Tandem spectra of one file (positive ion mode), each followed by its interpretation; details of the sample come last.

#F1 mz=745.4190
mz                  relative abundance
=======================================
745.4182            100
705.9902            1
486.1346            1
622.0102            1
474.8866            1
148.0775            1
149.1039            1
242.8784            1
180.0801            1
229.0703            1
Tentative composition C32H66NaO17+. Another ion of the same compound would help confirm this. Elutes at 209 s.

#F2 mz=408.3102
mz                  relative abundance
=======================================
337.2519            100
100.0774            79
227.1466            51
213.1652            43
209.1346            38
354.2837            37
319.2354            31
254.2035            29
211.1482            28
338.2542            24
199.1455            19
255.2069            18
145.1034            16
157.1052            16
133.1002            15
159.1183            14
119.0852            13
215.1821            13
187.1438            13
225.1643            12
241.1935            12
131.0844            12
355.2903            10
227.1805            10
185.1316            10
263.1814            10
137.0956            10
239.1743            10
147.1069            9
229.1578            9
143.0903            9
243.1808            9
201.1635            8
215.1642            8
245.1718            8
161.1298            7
Tentative composition C24H42NO4+. A better scan would help confirm this. Some main peaks are unassigned, so the spectrum may be mixed. Elutes at 275 s.

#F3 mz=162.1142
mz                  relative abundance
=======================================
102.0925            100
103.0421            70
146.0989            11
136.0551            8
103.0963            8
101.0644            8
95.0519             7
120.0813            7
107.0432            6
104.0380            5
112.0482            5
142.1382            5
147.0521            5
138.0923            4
Precursor loses C3H9N to 103.0421, C2H4O2 to 102.0925. Small ions: 120.0813 C8H10N+, 102.0925 C5H12NO+. Elutes at 16 s.

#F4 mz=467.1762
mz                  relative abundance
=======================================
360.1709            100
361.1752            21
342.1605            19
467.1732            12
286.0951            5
Ion C21H28FN4O5S+, likely [M+H]+ of C21H27FN4O5S; structure open. Elutes at 161 s.
Structure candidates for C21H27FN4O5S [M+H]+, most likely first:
CCN1CCN(c2cc3c(cc2F)c(=O)c(C(=O)NCCS(=O)(=O)O)cn3C2CC2)CC1 (in silico): 0.17
something else: 0.83

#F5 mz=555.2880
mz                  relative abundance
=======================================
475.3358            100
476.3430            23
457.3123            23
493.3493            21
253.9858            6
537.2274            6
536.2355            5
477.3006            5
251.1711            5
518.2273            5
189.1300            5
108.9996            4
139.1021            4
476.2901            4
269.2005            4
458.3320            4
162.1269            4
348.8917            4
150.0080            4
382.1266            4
Precursor loses SO3 to 475.3358, H3PO4 to 457.3123. Elutes at 272 s.

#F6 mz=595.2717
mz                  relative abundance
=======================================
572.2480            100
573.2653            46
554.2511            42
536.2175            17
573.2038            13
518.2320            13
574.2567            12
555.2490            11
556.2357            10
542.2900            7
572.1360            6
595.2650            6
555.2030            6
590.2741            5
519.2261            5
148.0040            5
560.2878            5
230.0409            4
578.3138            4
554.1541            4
Tentative composition C29H48KO8S+. Another ion of the same compound would help confirm this. Some main peaks are unassigned, so the spectrum may be mixed. Elutes at 265 s.

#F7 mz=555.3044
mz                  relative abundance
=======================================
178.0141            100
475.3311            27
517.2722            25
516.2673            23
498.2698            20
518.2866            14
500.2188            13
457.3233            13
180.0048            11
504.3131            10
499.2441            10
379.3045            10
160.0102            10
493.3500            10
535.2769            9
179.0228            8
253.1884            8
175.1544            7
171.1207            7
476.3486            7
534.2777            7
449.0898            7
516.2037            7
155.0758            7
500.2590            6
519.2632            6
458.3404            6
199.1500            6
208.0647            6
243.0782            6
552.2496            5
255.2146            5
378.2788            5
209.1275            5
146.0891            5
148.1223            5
Tentative composition C26H48N2NaO7S+. Another ion of the same compound would help confirm this. Elutes at 274 s.
Fragment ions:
171.1207 C10H19S+
199.1500 C12H23S+
208.0647 C7H14NO4S+
255.2146 C16H31S+
499.2441 C22H40N2NaO7S+ (loss of C4H8)

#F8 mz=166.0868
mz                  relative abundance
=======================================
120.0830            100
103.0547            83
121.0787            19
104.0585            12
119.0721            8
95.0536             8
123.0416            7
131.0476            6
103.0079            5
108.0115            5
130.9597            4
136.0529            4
Tentative composition C9H12NO2+. A better scan would help confirm this. Elutes at 24 s.

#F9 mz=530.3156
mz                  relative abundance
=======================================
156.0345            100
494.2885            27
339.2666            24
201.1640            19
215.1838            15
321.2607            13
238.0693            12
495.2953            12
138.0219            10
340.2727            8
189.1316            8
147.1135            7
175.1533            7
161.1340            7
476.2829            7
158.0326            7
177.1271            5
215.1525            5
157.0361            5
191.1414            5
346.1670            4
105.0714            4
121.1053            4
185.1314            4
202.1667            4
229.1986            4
Ion C27H48NO7S+, likely [M+H]+ of C27H47NO7S; structure open. Class: Steroids and steroid derivatives. Elutes at 275 s.
Fragment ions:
138.0219 C3H8NO3S+
161.1340 C9H21S+
177.1271 C12H17O+
185.1314 C14H17+
189.1316 C10H21OS+
191.1414 C13H19O+
201.1640 C15H21+
215.1838 C13H27S+
229.1986 C14H29S+
339.2666 C24H35O+
346.1670 C16H28NO5S+
476.2829 C27H42NO4S+ (loss of 3 H2O)
494.2885 C27H44NO5S+ (loss of 2 H2O)
Structure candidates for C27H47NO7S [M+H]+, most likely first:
CC(CCC(=O)NC(CO)CS(=O)(=O)O)C1CCC2C3CCC4CC(O)CCC4(C)C3CC(O)C12C: 0.13
CC(CCC(=O)NC(CO)CS(=O)(=O)O)C1CCC2C3C(O)CC4CC(O)CCC4(C)C3CCC12C (in silico): 0.10
CC(CCC(=O)NCC(O)CS(=O)(=O)O)C1CCC2C3C(O)CC4CC(O)CCC4(C)C3CCC12C (in silico): 0.04
something else: 0.73

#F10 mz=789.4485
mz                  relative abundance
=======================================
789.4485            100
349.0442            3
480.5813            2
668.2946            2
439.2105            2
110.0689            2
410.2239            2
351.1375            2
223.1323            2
Ion C38H61N8O10+, likely [M+H]+ of C38H60N8O10; structure open. Class: Polypeptides. A better scan would help confirm this. Elutes at 212 s.
Fragment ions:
223.1323 C13H19O3+
789.4485 C38H61N8O10+ precursor

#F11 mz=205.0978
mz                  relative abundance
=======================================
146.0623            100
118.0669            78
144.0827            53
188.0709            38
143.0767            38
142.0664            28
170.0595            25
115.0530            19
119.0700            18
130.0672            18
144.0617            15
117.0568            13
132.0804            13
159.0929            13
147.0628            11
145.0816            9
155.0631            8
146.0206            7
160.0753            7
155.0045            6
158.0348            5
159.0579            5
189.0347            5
Composition C11H13N2O2+; not identified further. A better scan would help confirm this. Some main peaks are unassigned, so the spectrum may be mixed. Elutes at 60 s.

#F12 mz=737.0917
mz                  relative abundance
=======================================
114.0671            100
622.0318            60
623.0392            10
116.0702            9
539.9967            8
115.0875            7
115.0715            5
Small ions: 116.0702 C5H10NO2+, 115.0875 C5H11N2O+. Elutes at 20 s.

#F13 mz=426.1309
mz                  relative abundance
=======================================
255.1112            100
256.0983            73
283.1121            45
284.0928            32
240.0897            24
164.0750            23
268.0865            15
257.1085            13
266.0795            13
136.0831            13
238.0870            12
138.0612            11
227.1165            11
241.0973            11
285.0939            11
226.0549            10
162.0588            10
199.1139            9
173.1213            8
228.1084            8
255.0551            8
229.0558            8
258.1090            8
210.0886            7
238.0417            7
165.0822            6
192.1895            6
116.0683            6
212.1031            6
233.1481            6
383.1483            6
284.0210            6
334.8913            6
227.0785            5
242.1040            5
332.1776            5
Candidate ion formulas, none certain: C18H24N3O7S+ (96% of fragment height). Elutes at 172 s.

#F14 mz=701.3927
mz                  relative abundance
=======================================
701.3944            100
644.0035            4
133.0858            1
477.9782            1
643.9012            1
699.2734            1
Tentative composition C30H62NaO16+. Another ion of the same compound would help confirm this. Elutes at 205 s.

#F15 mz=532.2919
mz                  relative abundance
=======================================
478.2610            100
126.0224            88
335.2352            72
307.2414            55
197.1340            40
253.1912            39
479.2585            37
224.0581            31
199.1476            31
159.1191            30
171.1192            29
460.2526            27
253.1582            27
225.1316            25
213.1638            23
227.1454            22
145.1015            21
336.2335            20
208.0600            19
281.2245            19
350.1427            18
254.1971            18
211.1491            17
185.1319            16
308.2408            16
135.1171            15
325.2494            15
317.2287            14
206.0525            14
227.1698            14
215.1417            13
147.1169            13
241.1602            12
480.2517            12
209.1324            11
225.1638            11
Ion C26H46NO8S+, likely [M+H]+ of C26H45NO8S; structure open. Class: Steroids and steroid derivatives. Elutes at 242 s.
Fragment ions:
126.0224 C2H8NO3S+
135.1171 C10H15+
145.1015 C11H13+
147.1169 C11H15+
159.1191 C9H19S+
171.1192 C10H19S+
185.1319 C14H17+
199.1476 C15H19+
208.0600 C10H10NO4+
209.1324 C16H17+
213.1638 C16H21+
215.1417 C15H19O+
224.0581 C7H14NO5S+
225.1638 C17H21+
227.1454 C13H23OS+
253.1582 C18H21O+
281.2245 C21H29+
307.2414 C23H31+
325.2494 C23H33O+
335.2352 C24H31O+
460.2526 C26H38NO4S+ (loss of H8O4)
478.2610 C26H40NO5S+ (loss of 3 H2O)
Structure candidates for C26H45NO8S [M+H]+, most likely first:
CC(CC(O)C(=O)NCCS(=O)(=O)O)C1CCC2C3C(O)CC4CC(O)CCC4(C)C3CC(O)C12C: 0.45
CC(CC(O)C(=O)NCCS(=O)(=O)O)C1CC(O)C2C3C(O)CC4CC(O)CCC4(C)C3CCC12C: 0.07
something else: 0.48

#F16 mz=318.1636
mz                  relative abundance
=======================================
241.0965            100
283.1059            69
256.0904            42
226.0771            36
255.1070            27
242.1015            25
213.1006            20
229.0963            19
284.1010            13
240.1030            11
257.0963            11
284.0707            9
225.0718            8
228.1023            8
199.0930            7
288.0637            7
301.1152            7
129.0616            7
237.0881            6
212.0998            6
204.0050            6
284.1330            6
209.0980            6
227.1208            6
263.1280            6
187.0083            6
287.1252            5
Probably not a sample metabolite as such: calcium adduct ion, CaC13H30N2O2S+. Elutes at 199 s.

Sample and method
Source given for the study: animalia
MS platform: maXis
Preparation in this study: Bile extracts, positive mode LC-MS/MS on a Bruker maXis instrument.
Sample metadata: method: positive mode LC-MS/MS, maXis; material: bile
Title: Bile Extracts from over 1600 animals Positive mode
Tags: Bile Acids, Animals, Bile Salts
